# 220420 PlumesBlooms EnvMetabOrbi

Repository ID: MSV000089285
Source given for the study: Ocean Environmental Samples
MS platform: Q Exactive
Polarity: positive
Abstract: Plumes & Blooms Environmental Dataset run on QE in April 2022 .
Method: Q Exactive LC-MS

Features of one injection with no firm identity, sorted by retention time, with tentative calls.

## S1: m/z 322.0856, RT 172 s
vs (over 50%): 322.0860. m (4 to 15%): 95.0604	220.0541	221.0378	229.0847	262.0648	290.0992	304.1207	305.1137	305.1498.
Mass differences fit C2H4O2 to 262.0648. Fragments with one fitting formula: 95.0604 C5H7N2+. No confident formula. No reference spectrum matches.

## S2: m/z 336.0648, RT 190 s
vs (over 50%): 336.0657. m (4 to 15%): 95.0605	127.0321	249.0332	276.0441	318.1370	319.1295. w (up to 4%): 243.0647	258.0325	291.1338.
Best ion formula, uncertain: C14H14N3O5S+.
Assigned peaks: 95.0605 = C5H7N2+; 127.0321 = C5H7N2S+; 249.0332 = C11H9N2O3S+; 258.0325 = C12H8N3O2S+; 276.0441 = C12H10N3O3S+; 336.0657 = C14H14N3O5S+ precursor

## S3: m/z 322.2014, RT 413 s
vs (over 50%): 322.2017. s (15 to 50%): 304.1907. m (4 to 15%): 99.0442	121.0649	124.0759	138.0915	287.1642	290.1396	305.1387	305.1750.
The ion is C18H28NO4+. This scan alone may not settle the call.
Assigned peaks: 99.0442 = C5H7O2+; 121.0649 = C8H9O+; 124.0759 = C7H10NO+; 138.0915 = C8H12NO+; 287.1642 = C18H23O3+; 304.1907 = C18H26NO3+; 305.1750 = C18H25O4+; 322.2017 = C18H28NO4+ precursor

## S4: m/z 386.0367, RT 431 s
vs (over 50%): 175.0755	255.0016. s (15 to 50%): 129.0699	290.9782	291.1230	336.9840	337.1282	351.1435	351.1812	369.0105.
Mass differences fit NH3 to 369.0105. Fragments with one fitting formula: 129.0699 C10H9+. Candidate ion formulas, none certain: C15H16NO7S2+, score 0.09. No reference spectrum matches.

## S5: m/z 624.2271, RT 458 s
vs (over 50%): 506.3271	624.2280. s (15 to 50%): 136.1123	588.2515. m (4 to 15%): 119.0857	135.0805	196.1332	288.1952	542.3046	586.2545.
Mass differences fit HCl to 588.2515. Fragments with one fitting formula: 136.1123 C9H14N+, 135.0805 C9H11O+, 119.0857 C9H11+. No confident formula. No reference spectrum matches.

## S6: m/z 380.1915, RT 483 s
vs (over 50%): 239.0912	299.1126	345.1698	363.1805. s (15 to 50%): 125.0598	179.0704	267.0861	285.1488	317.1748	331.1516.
Best ion formula, uncertain: C16H30NO9+. This ion alone may not settle the call. Much of the strong signal is not assigned to this ion.

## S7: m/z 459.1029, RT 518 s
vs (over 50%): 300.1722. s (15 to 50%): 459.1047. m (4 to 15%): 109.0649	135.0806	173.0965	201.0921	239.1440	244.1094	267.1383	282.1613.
Fragments with one fitting formula: 135.0806 C9H11O+, 109.0649 C7H9O+. No confident formula. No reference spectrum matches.

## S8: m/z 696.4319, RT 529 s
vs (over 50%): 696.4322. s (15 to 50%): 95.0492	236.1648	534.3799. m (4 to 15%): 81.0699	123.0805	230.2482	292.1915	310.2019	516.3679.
Best ion formula, uncertain: C37H62NO11+.
Assigned peaks: 81.0699 = C6H9+; 95.0492 = C6H7O+; 123.0805 = C8H11O+; 230.2482 = C14H32NO+; 236.1648 = C14H22NO2+; 292.1915 = C17H26NO3+; 310.2019 = C17H28NO4+; 516.3679 = C31H50NO5+; 534.3799 = C31H52NO6+; 696.4322 = C37H62NO11+ precursor

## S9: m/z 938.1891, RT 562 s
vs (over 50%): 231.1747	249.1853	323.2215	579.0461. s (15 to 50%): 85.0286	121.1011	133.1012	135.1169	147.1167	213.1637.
Fragments with one fitting formula: 147.1167 C11H15+, 135.1169 C10H15+, 133.1012 C10H13+, 121.1011 C9H13+, 85.0286 C4H5O2+. No confident formula. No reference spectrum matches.

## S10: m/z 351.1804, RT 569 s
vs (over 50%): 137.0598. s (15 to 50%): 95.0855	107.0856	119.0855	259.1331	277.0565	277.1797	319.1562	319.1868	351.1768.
Best ion formula, uncertain: C19H27O6+.
Assigned peaks: 95.0855 = C7H11+; 107.0856 = C8H11+; 119.0855 = C9H11+; 137.0598 = C8H9O2+; 259.1331 = C16H19O3+; 277.1797 = C17H25O3+; 351.1768 = C19H27O6+ precursor

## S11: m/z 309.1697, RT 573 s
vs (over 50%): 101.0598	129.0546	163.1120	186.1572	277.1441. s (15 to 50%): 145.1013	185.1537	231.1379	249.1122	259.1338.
The ion is C17H25O5+.
Assigned peaks: 101.0598 = C5H9O2+; 129.0546 = C6H9O3+; 145.1013 = C11H13+; 163.1120 = C11H15O+; 185.1537 = C11H21O2+; 231.1379 = C15H19O2+; 249.1122 = C14H17O4+; 259.1338 = C16H19O3+; 277.1441 = C16H21O4+

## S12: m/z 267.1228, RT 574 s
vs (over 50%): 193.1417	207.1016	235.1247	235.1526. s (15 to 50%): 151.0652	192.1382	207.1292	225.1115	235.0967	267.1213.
Mass differences fit CH4O to 235.0967, C2H2O to 225.1115, C2H4O2 to 207.1016. No confident formula. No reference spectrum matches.

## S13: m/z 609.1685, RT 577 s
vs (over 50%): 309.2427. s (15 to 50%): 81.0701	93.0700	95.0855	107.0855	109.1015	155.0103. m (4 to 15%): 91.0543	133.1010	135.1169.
Fragments with one fitting formula: 135.1169 C10H15+, 133.1010 C10H13+, 109.1015 C8H13+, 107.0855 C8H11+, 95.0855 C7H11+, 93.0700 C7H9+, 91.0543 C7H7+, 81.0701 C6H9+. No confident formula. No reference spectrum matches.

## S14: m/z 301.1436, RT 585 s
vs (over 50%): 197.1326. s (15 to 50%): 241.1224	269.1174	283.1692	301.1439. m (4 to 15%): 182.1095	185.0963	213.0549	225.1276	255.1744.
Best ion formula, uncertain: C18H21O4+.
Assigned peaks: 182.1095 = C14H14+•; 185.0963 = C13H13O+; 197.1326 = C15H17+; 213.0549 = C13H9O3+; 225.1276 = C16H17O+; 241.1224 = C16H17O2+; 269.1174 = C17H17O3+; 301.1439 = C18H21O4+ precursor

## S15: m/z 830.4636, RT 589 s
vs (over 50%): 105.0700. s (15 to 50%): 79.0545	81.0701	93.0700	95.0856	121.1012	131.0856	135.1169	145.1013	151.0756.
Fragments with one fitting formula: 151.0756 C9H11O2+, 145.1013 C11H13+, 135.1169 C10H15+, 131.0856 C10H11+, 121.1012 C9H13+, 105.0700 C8H9+, 95.0856 C7H11+, 93.0700 C7H9+, 81.0701 C6H9+, 79.0545 C6H7+. No confident formula. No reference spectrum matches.

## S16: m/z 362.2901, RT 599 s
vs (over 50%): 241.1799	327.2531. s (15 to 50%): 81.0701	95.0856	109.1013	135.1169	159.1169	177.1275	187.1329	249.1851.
A weak lead: FA 19:1;O3, C19H36O5, [M+NH4]+.
Assigned peaks: 81.0701 = C6H9+; 95.0856 = C7H11+; 109.1013 = C8H13+; 135.1169 = C10H15+; 159.1169 = C12H15+; 177.1275 = C12H17O+; 187.1329 = C10H19O3+; 249.1851 = C16H25O2+; 327.2531 = C19H35O4+

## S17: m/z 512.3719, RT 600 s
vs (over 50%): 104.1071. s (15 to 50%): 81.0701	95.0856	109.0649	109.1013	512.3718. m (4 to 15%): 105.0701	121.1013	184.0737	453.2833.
C25H55NO7P+; most likely C25H54NO7P as [M+H]+. No structure assigned. This scan alone may not settle the call.
Assigned peaks: 81.0701 = C6H9+; 95.0856 = C7H11+; 104.1071 = C5H14NO+; 105.0701 = C8H9+; 109.0649 = C7H9O+; 109.1013 = C8H13+; 121.1013 = C9H13+; 184.0737 = C5H15NO4P+; 512.3718 = C25H55NO7P+ precursor
Candidates for C25H54NO7P [M+H]+, with the chance of each: 1-O-(2-methoxyhexadecyl)-glycerol-3-phosphocholine, CCCCCCCCCCCCCCC(COCC(O)COP(=O)([O-])OCC[N+](C)(C)C)OC: 19%; other: 81%

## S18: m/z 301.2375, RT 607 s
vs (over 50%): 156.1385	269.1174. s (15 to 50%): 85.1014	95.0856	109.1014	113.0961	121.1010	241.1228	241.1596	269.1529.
Best ion formula, uncertain: C17H33O4+. This ion alone may not settle the call. Much of the strong signal is not assigned to this ion.

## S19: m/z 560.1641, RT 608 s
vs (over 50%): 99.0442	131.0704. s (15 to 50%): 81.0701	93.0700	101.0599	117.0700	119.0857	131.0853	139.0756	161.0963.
Fragments with one fitting formula: 139.0756 C8H11O2+, 131.0853 C10H11+, 131.0704 C6H11O3+, 119.0857 C9H11+, 117.0700 C9H9+, 101.0599 C5H9O2+, 99.0442 C5H7O2+, 93.0700 C7H9+, 81.0701 C6H9+. Candidate ion formulas, none certain: C27H27N3NaO9+, score 0.18. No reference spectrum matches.

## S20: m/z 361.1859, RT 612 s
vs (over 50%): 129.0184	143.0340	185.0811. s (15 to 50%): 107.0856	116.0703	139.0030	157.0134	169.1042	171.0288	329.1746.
Best ion formula, uncertain: C17H29O8+. This spectrum alone may not be enough to confirm it.
Assigned peaks: 107.0856 = C8H11+; 129.0184 = C5H5O4+; 143.0340 = C6H7O4+; 157.0134 = C6H5O5+; 171.0288 = C7H7O5+; 185.0811 = C9H13O4+

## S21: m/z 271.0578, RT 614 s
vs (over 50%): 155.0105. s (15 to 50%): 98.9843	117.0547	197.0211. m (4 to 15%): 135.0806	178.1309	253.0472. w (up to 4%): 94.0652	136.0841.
Candidate ion formulas, none certain: C8H16O8P+, score 0.81; C13H12NaO5+, score 0.17. If right, neutral C8H15O8P, [M+H]+. If C8H16O8P+: fragments: 253.0472 C8H14O7P+, 197.0211 C5H10O6P+, 155.0105 C3H8O5P+, 117.0547 C5H9O3+, 98.9843 H4O4P+. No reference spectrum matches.

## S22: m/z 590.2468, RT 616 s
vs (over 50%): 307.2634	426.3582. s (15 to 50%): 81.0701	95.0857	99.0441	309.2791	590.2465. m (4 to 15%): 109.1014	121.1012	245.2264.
Fragments with one fitting formula: 121.1012 C9H13+, 109.1014 C8H13+, 99.0441 C5H7O2+, 95.0857 C7H11+, 81.0701 C6H9+. No confident formula. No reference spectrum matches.

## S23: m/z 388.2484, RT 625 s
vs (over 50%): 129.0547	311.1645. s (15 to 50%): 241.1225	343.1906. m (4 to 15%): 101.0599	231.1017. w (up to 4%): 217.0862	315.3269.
Best ion formula, uncertain: C23H34NO4+.
Assigned peaks: 101.0599 = C5H9O2+; 129.0547 = C6H9O3+; 231.1017 = C14H15O3+; 241.1225 = C16H17O2+; 311.1645 = C20H23O3+; 343.1906 = C21H27O4+

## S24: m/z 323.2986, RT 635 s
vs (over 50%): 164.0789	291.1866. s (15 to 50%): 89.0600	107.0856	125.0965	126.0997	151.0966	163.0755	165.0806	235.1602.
Fragments with one fitting formula: 107.0856 C8H11+, 89.0600 C4H9O2+. No confident formula. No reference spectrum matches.

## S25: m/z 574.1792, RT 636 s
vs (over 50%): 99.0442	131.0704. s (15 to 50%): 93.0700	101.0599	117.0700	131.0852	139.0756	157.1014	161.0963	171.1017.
Fragments with one fitting formula: 171.1017 C9H15O3+, 157.1014 C12H13+, 139.0756 C8H11O2+, 131.0852 C10H11+, 131.0704 C6H11O3+, 117.0700 C9H9+, 101.0599 C5H9O2+, 99.0442 C5H7O2+, 93.0700 C7H9+. No confident formula. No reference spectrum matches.

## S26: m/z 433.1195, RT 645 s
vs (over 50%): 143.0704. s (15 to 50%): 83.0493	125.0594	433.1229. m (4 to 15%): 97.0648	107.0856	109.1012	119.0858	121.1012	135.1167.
Candidate ion formulas, none certain: C14H25O15+, score 0.68. If right, neutral C14H24O15, [M+H]+. If C14H25O15+: main product ions: 143.0704 C7H11O3+, 135.1167 C10H15+, 125.0594 C7H9O2+, 121.1012 C9H13+, 119.0858 C9H11+, 109.1012 C8H13+, 107.0856 C8H11+, 97.0648 C6H9O+, 83.0493 C5H7O+. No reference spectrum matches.

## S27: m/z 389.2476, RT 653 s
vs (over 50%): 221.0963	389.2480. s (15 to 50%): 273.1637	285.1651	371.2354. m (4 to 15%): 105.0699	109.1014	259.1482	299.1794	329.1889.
Best ion formula, uncertain: C27H33O2+.
Assigned peaks: 105.0699 = C8H9+; 109.1014 = C8H13+; 221.0963 = C16H13O+; 259.1482 = C20H19+; 273.1637 = C21H21+; 299.1794 = C23H23+; 389.2480 = C27H33O2+ precursor

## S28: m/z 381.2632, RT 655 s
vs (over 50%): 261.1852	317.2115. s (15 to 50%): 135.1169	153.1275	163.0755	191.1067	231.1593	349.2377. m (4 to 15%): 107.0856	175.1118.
C22H37O5+; most likely C22H36O5 as [M+H]+. No structure assigned.
Assigned peaks: 107.0856 = C8H11+; 135.1169 = C10H15+; 153.1275 = C10H17O+; 163.0755 = C10H11O2+; 175.1118 = C12H15O+; 191.1067 = C12H15O2+; 231.1593 = C12H23O4+; 261.1852 = C17H25O2+; 317.2115 = C20H29O3+; 349.2377 = C21H33O4+

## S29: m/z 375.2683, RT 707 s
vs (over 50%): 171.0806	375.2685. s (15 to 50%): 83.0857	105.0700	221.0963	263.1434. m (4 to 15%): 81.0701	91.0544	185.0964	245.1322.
Best ion formula, uncertain: C27H35O+.
Assigned peaks: 81.0701 = C6H9+; 83.0857 = C6H11+; 91.0544 = C7H7+; 105.0700 = C8H9+; 171.0806 = C12H11O+; 185.0964 = C13H13O+; 221.0963 = C16H13O+; 245.1322 = C19H17+; 263.1434 = C19H19O+; 375.2685 = C27H35O+ precursor

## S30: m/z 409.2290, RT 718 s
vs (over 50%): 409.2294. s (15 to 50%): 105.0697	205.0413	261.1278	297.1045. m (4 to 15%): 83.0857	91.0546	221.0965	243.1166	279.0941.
Fragments with one fitting formula: 105.0697 C8H9+, 91.0546 C7H7+, 83.0857 C6H11+. Candidate ion formulas, none certain: C27H34ClO+, score 0.40. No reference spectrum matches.
